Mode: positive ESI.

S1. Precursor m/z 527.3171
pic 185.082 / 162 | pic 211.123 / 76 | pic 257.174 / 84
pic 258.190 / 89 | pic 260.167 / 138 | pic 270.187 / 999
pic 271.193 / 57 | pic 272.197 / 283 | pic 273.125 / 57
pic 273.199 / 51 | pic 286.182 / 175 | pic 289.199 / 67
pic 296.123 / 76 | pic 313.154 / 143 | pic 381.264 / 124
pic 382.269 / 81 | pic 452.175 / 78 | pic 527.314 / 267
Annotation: Best ion formula, uncertain: C26H48NaO9+. This scan alone may not settle the call. Much of the strong signal is not assigned to this ion. It comes off at 254 s.

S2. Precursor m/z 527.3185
pic 169.038 / 52 | pic 211.122 / 45 | pic 212.244 / 69
pic 240.079 / 56 | pic 255.185 / 60 | pic 258.155 / 47
pic 259.078 / 75 | pic 270.182 / 999 | pic 271.184 / 52
pic 272.192 / 284 | pic 273.208 / 84 <C15H29O4+> | pic 274.179 / 47
pic 357.187 / 127 | pic 381.265 / 88 | pic 461.232 / 56
pic 499.247 / 43 | pic 527.320 / 166 <C26H48NaO9+ precursor>
Annotation: [M+Na]+ of C26H48O9; probably Rha-C10-C10, CCCCCCCC(CC(=O)O)OC(=O)CC(CCCCCCC)OC1OC(C)C(O)C(O)C1O or a near isomer. This scan alone may not settle the call. It comes off at 262 s.
Structure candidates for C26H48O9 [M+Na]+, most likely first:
  73% Rha-C10-C10, CCCCCCCC(CC(=O)O)OC(=O)CC(CCCCCCC)OC1OC(C)C(O)C(O)C1O
  27% something else

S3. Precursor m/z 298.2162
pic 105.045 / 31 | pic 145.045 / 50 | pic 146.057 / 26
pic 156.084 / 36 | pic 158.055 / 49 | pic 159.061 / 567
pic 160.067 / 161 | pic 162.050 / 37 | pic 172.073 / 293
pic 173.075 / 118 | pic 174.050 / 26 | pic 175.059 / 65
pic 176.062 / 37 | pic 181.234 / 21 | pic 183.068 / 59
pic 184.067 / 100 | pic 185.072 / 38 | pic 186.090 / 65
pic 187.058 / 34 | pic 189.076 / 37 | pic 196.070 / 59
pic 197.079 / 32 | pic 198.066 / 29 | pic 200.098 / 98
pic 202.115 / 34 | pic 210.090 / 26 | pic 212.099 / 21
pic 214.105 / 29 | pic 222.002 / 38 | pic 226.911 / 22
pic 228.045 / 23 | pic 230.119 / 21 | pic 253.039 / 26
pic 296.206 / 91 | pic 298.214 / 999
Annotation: Composition C20H28NO+; not identified further. Much of the strong signal is not assigned to this ion. It comes off at 266 s.

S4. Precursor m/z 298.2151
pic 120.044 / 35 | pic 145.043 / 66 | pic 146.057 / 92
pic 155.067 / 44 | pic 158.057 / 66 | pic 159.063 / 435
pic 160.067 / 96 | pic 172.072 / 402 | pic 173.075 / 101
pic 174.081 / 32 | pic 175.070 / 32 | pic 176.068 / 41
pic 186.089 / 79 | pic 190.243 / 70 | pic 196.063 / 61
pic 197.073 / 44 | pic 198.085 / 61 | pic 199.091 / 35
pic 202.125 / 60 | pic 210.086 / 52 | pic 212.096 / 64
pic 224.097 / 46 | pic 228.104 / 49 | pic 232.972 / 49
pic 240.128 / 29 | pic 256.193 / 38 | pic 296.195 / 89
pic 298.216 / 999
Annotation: Composition C20H28NO+; not identified further. It comes off at 258 s.

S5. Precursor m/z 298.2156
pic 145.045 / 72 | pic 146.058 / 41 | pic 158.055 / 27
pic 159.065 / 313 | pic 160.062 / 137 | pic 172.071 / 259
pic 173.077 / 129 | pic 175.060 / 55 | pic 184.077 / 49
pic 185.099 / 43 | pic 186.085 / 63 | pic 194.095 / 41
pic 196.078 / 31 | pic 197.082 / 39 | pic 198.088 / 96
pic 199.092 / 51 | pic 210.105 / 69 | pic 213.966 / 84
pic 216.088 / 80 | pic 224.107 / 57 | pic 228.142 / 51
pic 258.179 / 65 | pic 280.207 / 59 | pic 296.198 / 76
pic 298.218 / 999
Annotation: Likely formula C20H27NO ([M+H]+, ion C20H28NO+). It comes off at 256 s.

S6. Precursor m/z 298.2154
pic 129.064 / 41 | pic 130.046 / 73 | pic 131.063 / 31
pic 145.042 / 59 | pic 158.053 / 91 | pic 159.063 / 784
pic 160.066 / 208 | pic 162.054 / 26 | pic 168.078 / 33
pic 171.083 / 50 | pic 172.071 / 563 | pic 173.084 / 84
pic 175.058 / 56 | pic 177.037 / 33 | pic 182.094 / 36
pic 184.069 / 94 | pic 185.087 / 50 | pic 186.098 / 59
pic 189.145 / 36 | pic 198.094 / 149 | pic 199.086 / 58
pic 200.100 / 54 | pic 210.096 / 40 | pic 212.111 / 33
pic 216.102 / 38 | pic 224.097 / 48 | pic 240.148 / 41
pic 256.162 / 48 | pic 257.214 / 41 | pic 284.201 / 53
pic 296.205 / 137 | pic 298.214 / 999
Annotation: Best ion formula, uncertain: C20H28NO+. Much of the strong signal is not assigned to this ion. It comes off at 260 s.

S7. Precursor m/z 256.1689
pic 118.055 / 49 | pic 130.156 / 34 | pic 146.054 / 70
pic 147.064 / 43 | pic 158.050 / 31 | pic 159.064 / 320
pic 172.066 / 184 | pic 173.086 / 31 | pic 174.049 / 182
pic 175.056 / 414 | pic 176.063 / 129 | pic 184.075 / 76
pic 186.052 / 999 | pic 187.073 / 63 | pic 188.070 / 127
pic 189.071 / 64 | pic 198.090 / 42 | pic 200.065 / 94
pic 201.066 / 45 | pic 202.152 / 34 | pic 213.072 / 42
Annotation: Best ion formula, uncertain: C17H22NO+. This scan alone may not settle the call. Much of the strong signal is not assigned to this ion. It comes off at 256 s.

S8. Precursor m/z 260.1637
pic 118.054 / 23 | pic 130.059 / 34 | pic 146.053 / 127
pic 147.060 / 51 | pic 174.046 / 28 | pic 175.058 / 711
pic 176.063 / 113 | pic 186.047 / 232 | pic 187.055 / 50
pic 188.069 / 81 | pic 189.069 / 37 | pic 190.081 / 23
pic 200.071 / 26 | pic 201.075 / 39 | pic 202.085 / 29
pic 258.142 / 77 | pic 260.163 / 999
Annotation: Likely formula C16H21NO2 ([M+H]+, ion C16H22NO2+). Much of the strong signal is not assigned to this ion. It comes off at 264 s.

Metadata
Sample origin: Pseudomonas aeruginosa
MS platform: microTOF LC
Preparation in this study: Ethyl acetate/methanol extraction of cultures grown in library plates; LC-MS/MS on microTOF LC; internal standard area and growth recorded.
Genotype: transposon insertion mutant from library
Strain: PA14
Extract: ethyl acetate/methanol
Title: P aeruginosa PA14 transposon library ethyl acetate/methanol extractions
